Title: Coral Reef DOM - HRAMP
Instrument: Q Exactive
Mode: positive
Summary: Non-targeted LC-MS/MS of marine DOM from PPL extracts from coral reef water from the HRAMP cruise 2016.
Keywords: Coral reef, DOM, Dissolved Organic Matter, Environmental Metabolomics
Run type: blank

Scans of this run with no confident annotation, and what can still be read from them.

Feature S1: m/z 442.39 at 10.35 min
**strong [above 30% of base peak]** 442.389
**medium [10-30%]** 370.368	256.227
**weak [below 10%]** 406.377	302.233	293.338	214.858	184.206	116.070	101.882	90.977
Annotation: No confident match or formula.

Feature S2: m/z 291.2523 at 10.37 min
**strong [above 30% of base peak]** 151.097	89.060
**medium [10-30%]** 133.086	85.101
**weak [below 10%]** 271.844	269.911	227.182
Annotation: Unassigned.

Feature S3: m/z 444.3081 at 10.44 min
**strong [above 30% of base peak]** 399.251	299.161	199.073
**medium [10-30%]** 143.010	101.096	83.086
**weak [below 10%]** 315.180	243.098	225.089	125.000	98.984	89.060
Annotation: No annotation.

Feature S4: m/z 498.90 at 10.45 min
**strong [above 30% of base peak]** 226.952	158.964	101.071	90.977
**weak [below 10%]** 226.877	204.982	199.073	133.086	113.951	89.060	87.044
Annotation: Likely salt cluster ion: C7H3O10F6Na6+.

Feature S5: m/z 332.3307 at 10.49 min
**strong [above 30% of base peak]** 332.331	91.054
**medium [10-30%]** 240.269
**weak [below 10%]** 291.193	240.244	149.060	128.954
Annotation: No annotation.

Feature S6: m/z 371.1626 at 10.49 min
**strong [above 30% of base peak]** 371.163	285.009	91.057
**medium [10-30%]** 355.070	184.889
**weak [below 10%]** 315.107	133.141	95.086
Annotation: Likely siloxane background ion.

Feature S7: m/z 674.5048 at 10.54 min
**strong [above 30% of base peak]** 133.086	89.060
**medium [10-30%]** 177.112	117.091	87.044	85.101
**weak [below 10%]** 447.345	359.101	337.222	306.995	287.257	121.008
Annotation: No annotation.

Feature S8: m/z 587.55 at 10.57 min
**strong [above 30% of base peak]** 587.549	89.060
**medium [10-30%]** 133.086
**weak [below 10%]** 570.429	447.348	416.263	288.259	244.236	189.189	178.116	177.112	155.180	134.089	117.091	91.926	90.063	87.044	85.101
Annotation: Not annotated.

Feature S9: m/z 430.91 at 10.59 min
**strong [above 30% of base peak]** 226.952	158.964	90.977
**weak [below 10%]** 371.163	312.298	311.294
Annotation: Likely inorganic or metal-containing ion.

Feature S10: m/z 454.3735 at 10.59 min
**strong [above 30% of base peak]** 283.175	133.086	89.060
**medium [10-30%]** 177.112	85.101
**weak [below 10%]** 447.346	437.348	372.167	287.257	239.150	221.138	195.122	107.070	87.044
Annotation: Not annotated.

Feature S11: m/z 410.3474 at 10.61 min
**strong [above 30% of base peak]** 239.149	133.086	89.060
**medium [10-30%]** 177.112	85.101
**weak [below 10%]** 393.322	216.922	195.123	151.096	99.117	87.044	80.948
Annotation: No confident match or formula.

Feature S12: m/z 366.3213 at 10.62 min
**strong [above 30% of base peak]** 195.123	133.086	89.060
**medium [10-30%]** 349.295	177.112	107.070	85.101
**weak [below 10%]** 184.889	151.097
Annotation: No confident match or formula.

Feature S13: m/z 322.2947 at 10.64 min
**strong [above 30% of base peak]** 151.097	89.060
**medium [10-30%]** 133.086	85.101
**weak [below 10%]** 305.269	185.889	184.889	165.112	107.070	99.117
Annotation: Unassigned.

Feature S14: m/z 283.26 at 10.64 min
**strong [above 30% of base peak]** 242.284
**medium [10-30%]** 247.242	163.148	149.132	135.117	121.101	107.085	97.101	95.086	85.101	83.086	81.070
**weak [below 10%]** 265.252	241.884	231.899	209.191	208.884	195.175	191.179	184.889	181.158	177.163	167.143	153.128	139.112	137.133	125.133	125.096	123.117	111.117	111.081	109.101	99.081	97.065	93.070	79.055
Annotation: Unassigned.

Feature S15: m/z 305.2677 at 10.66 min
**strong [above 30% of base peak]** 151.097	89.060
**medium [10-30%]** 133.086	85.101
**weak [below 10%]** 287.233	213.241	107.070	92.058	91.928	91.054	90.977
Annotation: Unassigned.

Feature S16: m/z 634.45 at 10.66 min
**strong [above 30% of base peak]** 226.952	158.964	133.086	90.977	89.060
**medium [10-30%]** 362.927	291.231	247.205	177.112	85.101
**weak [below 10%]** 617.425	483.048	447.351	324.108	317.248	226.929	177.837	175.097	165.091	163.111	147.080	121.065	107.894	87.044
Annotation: Unassigned.
